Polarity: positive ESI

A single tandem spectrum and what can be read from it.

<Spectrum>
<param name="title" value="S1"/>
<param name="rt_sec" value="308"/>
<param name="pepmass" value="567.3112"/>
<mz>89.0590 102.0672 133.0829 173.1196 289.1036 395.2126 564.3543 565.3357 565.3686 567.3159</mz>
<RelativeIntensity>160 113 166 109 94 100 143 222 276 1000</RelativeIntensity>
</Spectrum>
Best ion formula, uncertain: C28H48NaO10+. A better scan would help confirm this.
